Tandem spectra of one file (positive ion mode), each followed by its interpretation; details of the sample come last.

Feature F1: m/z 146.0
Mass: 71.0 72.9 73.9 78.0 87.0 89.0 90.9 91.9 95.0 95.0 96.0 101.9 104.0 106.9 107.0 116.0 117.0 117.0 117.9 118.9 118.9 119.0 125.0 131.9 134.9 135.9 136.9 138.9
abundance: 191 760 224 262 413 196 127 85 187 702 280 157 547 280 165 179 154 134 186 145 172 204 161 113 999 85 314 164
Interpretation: Likely inorganic or metal-containing ion. A better scan would help confirm this. Retention time: 92 s.

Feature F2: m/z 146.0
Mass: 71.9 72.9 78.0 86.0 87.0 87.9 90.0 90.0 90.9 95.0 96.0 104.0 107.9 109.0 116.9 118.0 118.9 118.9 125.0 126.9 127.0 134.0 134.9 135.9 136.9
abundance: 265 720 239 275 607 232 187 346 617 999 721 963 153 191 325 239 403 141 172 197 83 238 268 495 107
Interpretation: Likely inorganic or metal-containing ion. A better scan would help confirm this. Retention time: 94 s.

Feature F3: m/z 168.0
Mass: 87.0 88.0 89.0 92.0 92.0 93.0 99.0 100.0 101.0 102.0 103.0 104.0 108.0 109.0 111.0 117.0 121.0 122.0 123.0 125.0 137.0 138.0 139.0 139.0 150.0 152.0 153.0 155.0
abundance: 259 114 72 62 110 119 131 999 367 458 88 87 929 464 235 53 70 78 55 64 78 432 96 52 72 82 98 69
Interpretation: Likely magnesium adduct ion: MgC5H8N2OS+. Retention time: 95 s.

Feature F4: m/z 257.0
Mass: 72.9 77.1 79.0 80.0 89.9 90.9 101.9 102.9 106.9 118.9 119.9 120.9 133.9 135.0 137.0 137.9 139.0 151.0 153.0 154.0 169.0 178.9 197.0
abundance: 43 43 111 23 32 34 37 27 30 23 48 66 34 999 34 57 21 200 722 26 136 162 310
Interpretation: Likely inorganic or metal-containing ion. Retention time: 98 s.

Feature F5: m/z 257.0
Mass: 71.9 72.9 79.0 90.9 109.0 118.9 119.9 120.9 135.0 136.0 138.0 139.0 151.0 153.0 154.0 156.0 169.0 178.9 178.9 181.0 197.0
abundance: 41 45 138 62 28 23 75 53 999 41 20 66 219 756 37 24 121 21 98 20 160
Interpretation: Likely inorganic or metal-containing ion. Retention time: 99 s.

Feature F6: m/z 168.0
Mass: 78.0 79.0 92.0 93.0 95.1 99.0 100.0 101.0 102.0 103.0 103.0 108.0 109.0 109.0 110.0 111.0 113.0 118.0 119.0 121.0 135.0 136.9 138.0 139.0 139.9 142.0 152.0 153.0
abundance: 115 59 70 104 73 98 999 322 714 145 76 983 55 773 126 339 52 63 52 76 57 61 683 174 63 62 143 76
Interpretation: Likely magnesium adduct ion: MgC5H8N2OS+. Retention time: 100 s.

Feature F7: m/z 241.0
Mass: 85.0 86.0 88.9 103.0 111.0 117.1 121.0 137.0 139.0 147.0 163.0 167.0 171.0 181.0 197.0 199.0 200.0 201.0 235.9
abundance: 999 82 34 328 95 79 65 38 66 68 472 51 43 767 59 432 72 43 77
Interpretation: Likely inorganic or metal-containing ion. Retention time: 103 s.

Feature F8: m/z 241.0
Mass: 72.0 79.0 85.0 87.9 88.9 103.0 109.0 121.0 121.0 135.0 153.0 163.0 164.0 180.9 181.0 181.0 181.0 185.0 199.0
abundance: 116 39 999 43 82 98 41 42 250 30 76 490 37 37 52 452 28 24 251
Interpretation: Likely inorganic or metal-containing ion. Retention time: 105 s.

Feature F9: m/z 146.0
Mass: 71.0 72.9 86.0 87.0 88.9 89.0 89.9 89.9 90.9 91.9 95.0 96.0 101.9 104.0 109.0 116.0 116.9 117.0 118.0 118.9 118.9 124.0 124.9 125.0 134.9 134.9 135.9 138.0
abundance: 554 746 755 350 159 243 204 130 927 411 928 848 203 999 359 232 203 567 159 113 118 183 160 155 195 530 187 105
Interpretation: Likely inorganic or metal-containing ion. A better scan would help confirm this. Retention time: 106 s.

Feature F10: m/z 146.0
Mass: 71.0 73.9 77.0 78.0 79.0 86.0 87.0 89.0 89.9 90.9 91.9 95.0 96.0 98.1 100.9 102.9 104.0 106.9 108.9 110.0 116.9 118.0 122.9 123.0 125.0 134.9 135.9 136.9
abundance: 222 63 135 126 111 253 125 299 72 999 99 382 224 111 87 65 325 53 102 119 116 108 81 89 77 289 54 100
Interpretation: Likely inorganic or metal-containing ion. A better scan would help confirm this. Retention time: 109 s.

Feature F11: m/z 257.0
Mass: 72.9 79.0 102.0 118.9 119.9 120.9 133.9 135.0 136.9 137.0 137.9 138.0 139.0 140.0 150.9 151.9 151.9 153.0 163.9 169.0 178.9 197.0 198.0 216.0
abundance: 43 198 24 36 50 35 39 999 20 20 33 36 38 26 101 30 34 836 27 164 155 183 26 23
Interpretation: Likely inorganic or metal-containing ion. Retention time: 115 s.

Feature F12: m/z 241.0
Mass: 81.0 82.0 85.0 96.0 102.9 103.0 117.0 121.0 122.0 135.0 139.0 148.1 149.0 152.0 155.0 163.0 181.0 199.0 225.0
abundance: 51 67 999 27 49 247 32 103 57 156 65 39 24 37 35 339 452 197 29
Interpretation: Likely inorganic or metal-containing ion. Retention time: 117 s.

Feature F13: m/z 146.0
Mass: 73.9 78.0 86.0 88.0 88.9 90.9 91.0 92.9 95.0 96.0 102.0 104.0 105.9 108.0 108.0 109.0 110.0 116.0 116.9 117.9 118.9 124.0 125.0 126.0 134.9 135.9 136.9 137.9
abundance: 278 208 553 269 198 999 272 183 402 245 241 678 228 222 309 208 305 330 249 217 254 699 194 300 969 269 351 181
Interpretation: Likely inorganic or metal-containing ion. A better scan would help confirm this. Retention time: 122 s.

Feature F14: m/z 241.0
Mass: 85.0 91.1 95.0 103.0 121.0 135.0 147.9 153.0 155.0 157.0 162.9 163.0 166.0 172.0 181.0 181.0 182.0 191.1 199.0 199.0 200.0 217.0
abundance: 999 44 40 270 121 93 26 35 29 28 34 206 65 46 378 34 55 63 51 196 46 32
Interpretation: Likely inorganic or metal-containing ion. Retention time: 126 s.

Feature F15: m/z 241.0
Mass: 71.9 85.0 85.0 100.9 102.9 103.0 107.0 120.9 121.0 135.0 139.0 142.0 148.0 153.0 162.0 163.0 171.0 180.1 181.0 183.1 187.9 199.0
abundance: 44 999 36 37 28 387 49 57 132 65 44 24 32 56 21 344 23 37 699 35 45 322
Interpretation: Likely inorganic or metal-containing ion. Retention time: 129 s.

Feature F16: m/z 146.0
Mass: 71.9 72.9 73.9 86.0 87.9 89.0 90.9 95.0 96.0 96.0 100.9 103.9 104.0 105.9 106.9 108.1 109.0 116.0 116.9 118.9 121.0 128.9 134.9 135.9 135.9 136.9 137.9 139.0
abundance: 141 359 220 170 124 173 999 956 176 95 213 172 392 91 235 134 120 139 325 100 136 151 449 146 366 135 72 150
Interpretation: Likely inorganic or metal-containing ion. A better scan would help confirm this. Retention time: 138 s.

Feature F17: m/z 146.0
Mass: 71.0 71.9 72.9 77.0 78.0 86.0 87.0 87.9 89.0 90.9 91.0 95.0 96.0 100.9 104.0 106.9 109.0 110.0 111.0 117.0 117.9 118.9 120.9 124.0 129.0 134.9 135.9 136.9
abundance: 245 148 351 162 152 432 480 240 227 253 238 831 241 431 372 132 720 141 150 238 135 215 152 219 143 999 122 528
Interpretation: Likely inorganic or metal-containing ion. A better scan would help confirm this. Retention time: 139 s.

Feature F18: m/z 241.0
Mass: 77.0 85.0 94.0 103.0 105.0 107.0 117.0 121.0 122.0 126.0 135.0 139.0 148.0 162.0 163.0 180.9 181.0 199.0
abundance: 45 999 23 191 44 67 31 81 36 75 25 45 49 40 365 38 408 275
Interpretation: Likely inorganic or metal-containing ion. Retention time: 146 s.

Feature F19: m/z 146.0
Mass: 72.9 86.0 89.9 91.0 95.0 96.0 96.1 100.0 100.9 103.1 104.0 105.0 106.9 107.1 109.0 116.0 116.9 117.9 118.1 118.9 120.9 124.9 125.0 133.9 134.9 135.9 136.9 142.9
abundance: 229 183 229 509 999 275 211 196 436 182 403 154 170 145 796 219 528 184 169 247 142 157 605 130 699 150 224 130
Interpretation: Likely inorganic or metal-containing ion. A better scan would help confirm this. Retention time: 151 s.

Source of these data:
Acquired on: Maxis II HD Bruker q-TOF
Preparation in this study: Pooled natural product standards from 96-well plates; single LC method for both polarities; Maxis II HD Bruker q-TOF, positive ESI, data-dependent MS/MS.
Run type: standard
Study: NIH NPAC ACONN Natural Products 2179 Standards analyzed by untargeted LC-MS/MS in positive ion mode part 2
